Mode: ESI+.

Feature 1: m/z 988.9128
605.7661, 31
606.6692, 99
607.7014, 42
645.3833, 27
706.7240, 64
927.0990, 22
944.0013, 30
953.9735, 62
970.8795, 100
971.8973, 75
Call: Ion formula probably C63H120NO6+. The selected precursor is its M+2 isotope peak. Retention time: 71.5 min.

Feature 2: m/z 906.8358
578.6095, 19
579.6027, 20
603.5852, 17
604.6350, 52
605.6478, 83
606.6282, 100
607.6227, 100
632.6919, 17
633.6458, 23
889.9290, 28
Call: Ion formula probably C57H110NO6+. The selected precursor is its M+2 isotope peak. Estimated probability 0.57. Retention time: 71.3 min.

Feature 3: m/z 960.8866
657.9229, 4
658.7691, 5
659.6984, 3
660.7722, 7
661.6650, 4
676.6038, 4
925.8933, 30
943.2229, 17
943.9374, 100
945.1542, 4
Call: Ion formula probably C61H118NO6+. A better scan would help confirm this. Much of the strong signal is not assigned to this ion. Retention time: 71.6 min.

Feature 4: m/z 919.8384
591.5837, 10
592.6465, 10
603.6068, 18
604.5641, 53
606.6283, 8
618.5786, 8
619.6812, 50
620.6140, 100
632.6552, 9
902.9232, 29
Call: Ion formula probably C57H111N2O6+. This ion alone may not settle the call. Estimated probability 0.70. Retention time: 71.6 min.
Annotated peaks: m/z 619.6812 C42H87N2+ | m/z 618.5786 C40H76NO3+ | m/z 604.5641 C39H74NO3+ | m/z 603.6068 C41H79O2+

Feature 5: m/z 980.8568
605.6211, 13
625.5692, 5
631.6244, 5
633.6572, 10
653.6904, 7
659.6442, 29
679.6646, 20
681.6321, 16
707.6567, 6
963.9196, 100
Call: Ion formula probably C63H114NO6+. Much of the strong signal is not assigned to this ion. Retention time: 71.4 min.

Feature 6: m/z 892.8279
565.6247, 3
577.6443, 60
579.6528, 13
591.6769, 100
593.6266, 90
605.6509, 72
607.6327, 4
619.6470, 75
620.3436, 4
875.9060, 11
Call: C56H110NO6+; most likely C56H106O6 as [M+NH4]+. No structure assigned. Retention time: 71.8 min.

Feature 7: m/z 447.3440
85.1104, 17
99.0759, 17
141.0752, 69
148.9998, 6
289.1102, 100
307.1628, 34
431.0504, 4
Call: Ion formula probably C28H47O4+. A better scan would help confirm this. Much of the strong signal is not assigned to this ion. Retention time: 71.5 min.

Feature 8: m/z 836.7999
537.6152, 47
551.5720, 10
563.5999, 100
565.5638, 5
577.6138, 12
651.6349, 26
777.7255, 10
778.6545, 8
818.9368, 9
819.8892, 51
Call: Ion formula probably C53H106NO5+. A better scan would help confirm this. Retention time: 71.9 min.

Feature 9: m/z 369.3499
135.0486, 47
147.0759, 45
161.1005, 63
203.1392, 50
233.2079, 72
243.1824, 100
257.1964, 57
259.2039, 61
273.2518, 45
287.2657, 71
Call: The ion is C27H45+. A better scan would help confirm this. Much of the strong signal is not assigned to this ion. Retention time: 71.2 min.

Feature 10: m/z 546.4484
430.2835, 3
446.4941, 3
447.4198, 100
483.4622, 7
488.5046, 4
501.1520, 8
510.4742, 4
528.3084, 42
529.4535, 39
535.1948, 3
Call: Ion formula probably C34H60NO4+. Estimated probability 0.52. Retention time: 71.8 min.
Annotated peaks: m/z 447.4198 C30H55O2+

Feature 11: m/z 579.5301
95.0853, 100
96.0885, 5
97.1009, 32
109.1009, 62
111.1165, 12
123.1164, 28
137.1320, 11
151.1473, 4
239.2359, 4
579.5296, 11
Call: Ion formula probably C37H71O4+. Retention time: 71.5 min.
Annotated peaks: m/z 579.5296 C37H71O4+ precursor | m/z 239.2359 C16H31O+ | m/z 137.1320 C10H17+ | m/z 123.1164 C9H15+ | m/z 111.1165 C8H15+ | m/z 109.1009 C8H13+ | m/z 97.1009 C7H13+ | m/z 95.0853 C7H11+

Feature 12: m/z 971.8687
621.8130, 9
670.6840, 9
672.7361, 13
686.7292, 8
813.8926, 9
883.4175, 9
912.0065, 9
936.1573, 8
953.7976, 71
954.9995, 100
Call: Ion formula probably C61H115N2O6+. This ion alone may not settle the call. Much of the strong signal is not assigned to this ion. Retention time: 71.5 min.

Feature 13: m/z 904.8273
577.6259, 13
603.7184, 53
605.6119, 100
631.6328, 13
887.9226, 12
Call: The ion is C57H110NO6+. A better scan would help confirm this. Retention time: 71.3 min.

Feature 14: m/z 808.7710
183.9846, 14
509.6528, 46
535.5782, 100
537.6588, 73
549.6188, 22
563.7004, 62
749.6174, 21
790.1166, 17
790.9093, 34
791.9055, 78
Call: Ion formula probably C51H102NO5+. Retention time: 71.2 min.

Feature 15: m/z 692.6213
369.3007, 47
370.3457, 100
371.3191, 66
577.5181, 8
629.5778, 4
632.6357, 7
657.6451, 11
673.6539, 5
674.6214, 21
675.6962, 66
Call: Ion formula probably C47H80NO2+. The selected precursor is its M+2 isotope peak. Retention time: 71.3 min.

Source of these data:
Source: Mus musculus
MS platform: LTQ Orbitrap Velos Pro
Preparation in this study: Lung homogenized in ammonium bicarbonate; MPLEx chloroform/methanol extraction, lipid (organic) phase analysed by LC-MS/MS on LTQ Orbitrap Velos Pro, positive mode.
Material: lung
Time: 7 days
Method: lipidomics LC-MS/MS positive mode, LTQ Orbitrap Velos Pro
Treatment: mock inoculation (PBS)
Dataset: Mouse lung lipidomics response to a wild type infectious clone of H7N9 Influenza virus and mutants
